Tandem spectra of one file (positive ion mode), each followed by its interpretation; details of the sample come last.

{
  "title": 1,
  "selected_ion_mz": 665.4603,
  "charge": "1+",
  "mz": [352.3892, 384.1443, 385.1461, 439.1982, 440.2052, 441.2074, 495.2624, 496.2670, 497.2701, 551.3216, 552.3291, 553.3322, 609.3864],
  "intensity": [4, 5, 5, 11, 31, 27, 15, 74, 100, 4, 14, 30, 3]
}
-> Ion formula probably C42H64O4P+. The selected precursor is its M+2 isotope peak. tR 58.3 min.

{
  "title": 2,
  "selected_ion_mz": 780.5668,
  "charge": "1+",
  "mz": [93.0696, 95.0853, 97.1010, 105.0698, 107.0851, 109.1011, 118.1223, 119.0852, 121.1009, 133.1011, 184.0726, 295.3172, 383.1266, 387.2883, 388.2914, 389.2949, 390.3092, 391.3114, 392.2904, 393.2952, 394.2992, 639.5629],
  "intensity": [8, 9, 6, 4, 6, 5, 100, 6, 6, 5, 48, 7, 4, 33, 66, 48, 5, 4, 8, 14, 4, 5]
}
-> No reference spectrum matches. No formula scored well. By mass alone: 121.1009 C9H13+, 119.0852 C9H11+, 118.1223 C6H16NO+, 109.1011 C8H13+, 107.0851 C8H11+, 97.1010 C7H13+, 95.0853 C7H11+, 93.0696 C7H9+. tR 58.4 min.

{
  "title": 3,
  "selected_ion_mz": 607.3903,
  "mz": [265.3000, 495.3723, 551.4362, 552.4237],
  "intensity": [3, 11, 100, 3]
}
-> Ion formula probably C38H56O4P+. This scan alone may not settle the call. Some main peaks are unassigned, so the spectrum may be mixed. tR 59.4 min.

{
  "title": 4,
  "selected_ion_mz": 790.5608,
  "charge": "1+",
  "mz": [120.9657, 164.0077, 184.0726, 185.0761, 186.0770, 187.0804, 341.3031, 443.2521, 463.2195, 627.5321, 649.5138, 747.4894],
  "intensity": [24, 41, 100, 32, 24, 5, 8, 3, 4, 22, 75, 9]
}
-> Ion formula probably C42H81NO10P+. This scan alone may not settle the call. tR 57.4 min.
Peak formulas, by exact mass: 649.5138 C36H74O7P+; 627.5321 C41H71O4+; 341.3031 C21H41O3+; 184.0726 C5H15NO4P+

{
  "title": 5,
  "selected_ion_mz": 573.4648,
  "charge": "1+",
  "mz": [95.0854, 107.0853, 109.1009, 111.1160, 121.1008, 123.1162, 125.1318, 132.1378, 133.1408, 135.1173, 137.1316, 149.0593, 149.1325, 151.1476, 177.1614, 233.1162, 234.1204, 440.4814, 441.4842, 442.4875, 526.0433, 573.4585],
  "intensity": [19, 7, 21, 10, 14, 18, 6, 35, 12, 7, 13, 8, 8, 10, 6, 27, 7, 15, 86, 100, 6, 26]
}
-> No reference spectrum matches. No formula scored well. By mass alone: 151.1476 C11H19+, 149.1325 C11H17+, 137.1316 C10H17+, 135.1173 C10H15+, 132.1378 C7H18NO+, 125.1318 C9H17+, 123.1162 C9H15+, 121.1008 C9H13+, 111.1160 C8H15+, 109.1009 C8H13+, 107.0853 C8H11+, 95.0854 C7H11+. tR 57.6 min.

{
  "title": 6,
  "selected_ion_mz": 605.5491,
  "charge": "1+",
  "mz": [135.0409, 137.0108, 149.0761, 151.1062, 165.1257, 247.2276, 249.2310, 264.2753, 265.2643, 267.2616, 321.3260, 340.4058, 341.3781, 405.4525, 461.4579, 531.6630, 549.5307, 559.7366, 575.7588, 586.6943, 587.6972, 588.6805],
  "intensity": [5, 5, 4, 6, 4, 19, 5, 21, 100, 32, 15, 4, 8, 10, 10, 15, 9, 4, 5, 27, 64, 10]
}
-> Composition C39H73O4+; not identified further. This scan alone may not settle the call. tR 59.8 min.

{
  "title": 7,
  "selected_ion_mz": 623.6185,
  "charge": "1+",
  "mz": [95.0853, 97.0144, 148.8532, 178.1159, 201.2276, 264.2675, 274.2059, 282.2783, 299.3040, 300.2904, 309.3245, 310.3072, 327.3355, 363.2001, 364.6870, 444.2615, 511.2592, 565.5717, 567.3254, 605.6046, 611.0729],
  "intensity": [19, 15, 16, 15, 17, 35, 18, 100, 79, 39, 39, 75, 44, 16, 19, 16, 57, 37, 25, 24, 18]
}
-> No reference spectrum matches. No formula scored well. Mass differences fit H2O to 605.6046. By mass alone: 95.0853 C7H11+. tR 60.1 min.

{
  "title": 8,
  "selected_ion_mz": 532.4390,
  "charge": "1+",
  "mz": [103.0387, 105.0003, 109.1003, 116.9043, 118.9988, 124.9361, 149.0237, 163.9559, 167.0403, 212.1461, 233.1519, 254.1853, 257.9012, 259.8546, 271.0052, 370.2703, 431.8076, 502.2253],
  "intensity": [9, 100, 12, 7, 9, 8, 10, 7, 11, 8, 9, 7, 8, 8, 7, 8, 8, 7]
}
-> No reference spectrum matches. Candidate ion formulas, none certain: C30H62NO4S+ (63% of fragment height). By mass alone: 109.1003 C8H13+, 103.0387 C4H7O3+. tR 57.7 min.

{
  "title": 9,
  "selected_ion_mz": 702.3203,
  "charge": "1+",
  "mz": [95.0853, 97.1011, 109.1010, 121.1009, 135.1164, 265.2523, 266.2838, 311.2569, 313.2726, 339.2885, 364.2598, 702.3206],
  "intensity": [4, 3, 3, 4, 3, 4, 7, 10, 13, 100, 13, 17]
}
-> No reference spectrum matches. Candidate ion formulas, none certain: C31H54NNaO13P+ (100% of fragment height). tR 59.2 min.

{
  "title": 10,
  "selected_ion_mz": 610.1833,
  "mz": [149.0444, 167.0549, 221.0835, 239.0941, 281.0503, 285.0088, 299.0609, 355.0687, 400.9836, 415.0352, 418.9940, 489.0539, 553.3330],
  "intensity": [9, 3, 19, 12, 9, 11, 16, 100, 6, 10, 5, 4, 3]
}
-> Likely siloxane background ion. tR 59.6 min.

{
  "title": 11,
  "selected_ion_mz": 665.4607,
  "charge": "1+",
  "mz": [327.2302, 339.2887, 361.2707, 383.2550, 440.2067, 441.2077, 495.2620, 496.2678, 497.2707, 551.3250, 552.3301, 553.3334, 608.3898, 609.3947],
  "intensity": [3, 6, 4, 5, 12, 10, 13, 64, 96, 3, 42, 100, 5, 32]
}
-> Ion formula probably C42H64O4P+. The selected precursor is its M+2 isotope peak. tR 59.3 min.

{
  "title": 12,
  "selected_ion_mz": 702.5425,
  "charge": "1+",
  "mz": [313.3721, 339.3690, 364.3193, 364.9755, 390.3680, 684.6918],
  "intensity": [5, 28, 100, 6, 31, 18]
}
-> Composition C39H77NO7P+; not identified further. Class: Glycerophospholipids. This scan alone may not settle the call. tR 57.7 min.
Peak formulas, by exact mass: 364.3193 C23H42NO2+

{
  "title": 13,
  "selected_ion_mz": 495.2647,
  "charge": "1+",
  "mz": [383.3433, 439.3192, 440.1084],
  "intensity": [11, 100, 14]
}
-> Composition C30H40O4P+; not identified further. This scan alone may not settle the call. Some main peaks are unassigned, so the spectrum may be mixed. tR 58.4 min.

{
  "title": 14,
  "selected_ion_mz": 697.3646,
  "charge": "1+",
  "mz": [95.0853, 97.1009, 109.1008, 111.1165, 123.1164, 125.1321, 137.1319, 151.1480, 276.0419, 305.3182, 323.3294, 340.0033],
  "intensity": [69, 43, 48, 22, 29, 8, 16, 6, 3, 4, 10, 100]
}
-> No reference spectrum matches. No formula scored well. By mass alone: 151.1480 C11H19+, 137.1319 C10H17+, 125.1321 C9H17+, 123.1164 C9H15+, 111.1165 C8H15+, 109.1008 C8H13+, 97.1009 C7H13+, 95.0853 C7H11+. tR 59.0 min.

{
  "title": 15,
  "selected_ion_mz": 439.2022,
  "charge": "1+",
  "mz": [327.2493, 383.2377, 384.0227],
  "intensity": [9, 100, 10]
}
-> Ion formula probably C26H32O4P+. This scan alone may not settle the call. Some main peaks are unassigned, so the spectrum may be mixed. tR 58.5 min.

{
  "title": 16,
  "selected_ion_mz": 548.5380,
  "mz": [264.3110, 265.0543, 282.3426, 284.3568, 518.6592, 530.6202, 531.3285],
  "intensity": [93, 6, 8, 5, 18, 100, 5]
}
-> Composition C36H70NO2+; not identified further. This scan alone may not settle the call. Some main peaks are unassigned, so the spectrum may be mixed. tR 58.6 min.

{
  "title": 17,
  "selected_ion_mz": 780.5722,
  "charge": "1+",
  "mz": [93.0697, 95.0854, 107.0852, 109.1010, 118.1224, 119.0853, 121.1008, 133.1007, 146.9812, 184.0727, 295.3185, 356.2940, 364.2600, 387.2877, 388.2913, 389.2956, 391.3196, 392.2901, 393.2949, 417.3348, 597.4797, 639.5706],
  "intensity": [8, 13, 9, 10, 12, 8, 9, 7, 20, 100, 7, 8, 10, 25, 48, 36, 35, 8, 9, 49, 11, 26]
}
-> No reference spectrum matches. No formula scored well. By mass alone: 133.1007 C10H13+, 121.1008 C9H13+, 119.0853 C9H11+, 118.1224 C6H16NO+, 109.1010 C8H13+, 107.0852 C8H11+, 95.0854 C7H11+, 93.0697 C7H9+. tR 59.6 min.

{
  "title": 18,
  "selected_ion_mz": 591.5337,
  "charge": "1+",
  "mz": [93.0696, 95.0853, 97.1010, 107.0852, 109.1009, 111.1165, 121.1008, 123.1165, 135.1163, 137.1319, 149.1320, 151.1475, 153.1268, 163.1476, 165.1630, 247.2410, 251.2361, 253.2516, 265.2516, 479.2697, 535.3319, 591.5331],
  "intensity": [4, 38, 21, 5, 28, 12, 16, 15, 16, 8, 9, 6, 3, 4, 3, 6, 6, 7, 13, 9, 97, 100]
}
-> Ion formula probably C38H71O4+. tR 57.7 min.
Peak formulas, by exact mass: 591.5331 C38H71O4+ (precursor); 265.2516 C18H33O+; 253.2516 C17H33O+; 251.2361 C17H31O+; 247.2410 C18H31+; 151.1475 C11H19+; 149.1320 C11H17+; 137.1319 C10H17+; 135.1163 C10H15+; 123.1165 C9H15+; 121.1008 C9H13+; 111.1165 C8H15+; 109.1009 C8H13+; 107.0852 C8H11+; 97.1010 C7H13+; 95.0853 C7H11+; 93.0696 C7H9+

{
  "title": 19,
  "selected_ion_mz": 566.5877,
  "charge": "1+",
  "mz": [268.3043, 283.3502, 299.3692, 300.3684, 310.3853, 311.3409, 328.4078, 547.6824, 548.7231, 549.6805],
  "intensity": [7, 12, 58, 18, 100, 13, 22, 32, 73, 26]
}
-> Composition C37H76NO2+; not identified further. This scan alone may not settle the call. tR 59.9 min.

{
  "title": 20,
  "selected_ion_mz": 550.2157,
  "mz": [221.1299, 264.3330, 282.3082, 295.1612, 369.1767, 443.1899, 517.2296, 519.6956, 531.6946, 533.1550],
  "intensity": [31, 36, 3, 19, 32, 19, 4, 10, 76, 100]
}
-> Likely siloxane background ion. This scan alone may not settle the call. tR 58.5 min.

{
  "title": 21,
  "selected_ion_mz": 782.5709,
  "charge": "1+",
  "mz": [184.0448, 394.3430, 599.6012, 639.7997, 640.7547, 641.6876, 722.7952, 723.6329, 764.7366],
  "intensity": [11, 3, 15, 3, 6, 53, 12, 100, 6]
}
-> Ion formula probably C44H81NO8P+. Some main peaks are unassigned, so the spectrum may be mixed. tR 58.8 min.

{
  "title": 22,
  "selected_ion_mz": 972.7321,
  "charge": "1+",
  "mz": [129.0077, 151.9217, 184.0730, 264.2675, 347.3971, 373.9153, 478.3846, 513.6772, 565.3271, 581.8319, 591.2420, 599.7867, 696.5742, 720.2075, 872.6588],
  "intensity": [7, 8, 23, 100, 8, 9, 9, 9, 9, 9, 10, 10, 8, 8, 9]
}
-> Likely the lipid Hex2Cer 42:2;O2 (C54H101NO13, [M+H]+). tR 59.8 min.
Peak formulas, by exact mass: 872.6588 C52H90NO9+; 696.5742 C41H78NO7+; 264.2675 C18H34N+; 184.0730 C9H12O4+•

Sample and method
Species: Homo sapiens
Acquired on: LTQ Orbitrap Velos
Study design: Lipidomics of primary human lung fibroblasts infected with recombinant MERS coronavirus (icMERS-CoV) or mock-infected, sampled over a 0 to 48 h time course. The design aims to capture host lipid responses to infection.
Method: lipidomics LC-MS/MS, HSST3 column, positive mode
Material: primary lung fibroblasts
Treatment: mock infection (control)
Time: 12 h
Dataset: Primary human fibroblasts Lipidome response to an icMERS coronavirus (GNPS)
